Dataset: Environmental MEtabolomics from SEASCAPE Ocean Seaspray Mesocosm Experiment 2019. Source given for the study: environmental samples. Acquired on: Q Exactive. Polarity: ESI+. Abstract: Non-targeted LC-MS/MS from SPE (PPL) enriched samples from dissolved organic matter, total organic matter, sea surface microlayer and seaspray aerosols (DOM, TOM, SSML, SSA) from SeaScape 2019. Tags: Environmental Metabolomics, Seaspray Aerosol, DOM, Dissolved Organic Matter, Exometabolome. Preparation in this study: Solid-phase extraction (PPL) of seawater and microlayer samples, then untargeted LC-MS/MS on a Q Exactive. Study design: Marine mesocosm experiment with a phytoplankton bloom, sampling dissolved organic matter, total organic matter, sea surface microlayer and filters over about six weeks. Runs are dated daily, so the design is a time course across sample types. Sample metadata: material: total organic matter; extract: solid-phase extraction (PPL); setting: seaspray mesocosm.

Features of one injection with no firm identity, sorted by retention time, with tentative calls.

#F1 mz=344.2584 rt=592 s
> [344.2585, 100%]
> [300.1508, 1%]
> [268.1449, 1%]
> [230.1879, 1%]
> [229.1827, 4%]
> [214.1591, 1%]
Tentative composition C22H34NO2+.
Fragment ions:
214.1591: C15H20N+
229.1827: C16H23N+•
344.2585: C22H34NO2+ precursor

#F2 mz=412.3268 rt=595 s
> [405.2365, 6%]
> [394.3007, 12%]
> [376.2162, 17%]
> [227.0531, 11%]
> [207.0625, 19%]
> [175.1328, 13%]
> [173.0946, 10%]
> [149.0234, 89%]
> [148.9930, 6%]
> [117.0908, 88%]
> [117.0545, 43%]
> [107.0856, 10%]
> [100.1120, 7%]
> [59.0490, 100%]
Likely formula C20H42O7 ([M+NH4]+, ion C20H46NO7+). Class: Organooxygen compounds.
Structure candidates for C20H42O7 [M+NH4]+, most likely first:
CCOC(C)COC(C)COC(C)COC(C)COC(C)COC(C)CO: 30%
CCOCC(C)OCC(C)OCC(C)OCC(C)OCC(C)OCC(C)O: 30%
something else: 40%
Fragment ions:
59.0490: C3H7O+
107.0856: C8H11+
117.0545: C5H9O3+
117.0908: C6H13O2+
175.1328: C9H19O3+

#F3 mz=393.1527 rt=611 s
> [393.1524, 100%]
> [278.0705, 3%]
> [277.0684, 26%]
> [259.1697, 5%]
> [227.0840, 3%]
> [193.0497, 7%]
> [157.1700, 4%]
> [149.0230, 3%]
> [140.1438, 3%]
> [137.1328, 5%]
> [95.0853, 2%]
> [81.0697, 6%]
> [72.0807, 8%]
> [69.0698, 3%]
Tentative composition C18H26NaO8+.
Fragment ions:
69.0698: C5H9+
81.0697: C6H9+
95.0853: C7H11+
137.1328: C10H17+
149.0230: C8H5O3+
193.0497: C10H9O4+
277.0684: C12H14NaO6+
393.1524: C18H26NaO8+ precursor
